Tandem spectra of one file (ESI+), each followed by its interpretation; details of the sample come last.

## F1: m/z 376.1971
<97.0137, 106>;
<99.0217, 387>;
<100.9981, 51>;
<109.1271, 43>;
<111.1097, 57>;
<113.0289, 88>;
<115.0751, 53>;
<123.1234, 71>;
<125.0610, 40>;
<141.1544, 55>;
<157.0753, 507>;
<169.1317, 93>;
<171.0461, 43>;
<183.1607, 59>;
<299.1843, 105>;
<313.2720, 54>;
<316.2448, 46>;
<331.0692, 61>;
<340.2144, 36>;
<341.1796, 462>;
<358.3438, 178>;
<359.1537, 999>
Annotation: Composition C17H30NO8+; not identified further. A better scan would help confirm this. Much of the strong signal is not assigned to this ion. Eluted at 0.7 min.

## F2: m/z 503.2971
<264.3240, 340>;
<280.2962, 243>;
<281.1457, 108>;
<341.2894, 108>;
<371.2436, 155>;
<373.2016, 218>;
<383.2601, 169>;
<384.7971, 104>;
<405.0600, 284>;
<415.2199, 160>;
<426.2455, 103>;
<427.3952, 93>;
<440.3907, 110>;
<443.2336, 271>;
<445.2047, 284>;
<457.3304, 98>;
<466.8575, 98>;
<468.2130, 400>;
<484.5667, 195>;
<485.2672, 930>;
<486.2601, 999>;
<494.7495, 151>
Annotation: Ion formula probably C27H44NaO7+. A better scan would help confirm this. Eluted at 0.5 min.

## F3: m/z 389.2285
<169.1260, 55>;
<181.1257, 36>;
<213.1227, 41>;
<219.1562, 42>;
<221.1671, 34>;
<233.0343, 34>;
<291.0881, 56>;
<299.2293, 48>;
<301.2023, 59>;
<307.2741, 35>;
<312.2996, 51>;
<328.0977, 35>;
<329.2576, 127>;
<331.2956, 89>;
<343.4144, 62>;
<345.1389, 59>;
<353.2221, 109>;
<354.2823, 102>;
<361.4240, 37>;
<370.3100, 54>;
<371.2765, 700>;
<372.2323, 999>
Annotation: Ion formula probably C18H33N2O7+. This ion alone may not settle the call. Much of the strong signal is not assigned to this ion. Eluted at 0.6 min.

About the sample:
Organism or sample type: Homo sapiens
Acquired on: LTQ Velos ETD
Sample: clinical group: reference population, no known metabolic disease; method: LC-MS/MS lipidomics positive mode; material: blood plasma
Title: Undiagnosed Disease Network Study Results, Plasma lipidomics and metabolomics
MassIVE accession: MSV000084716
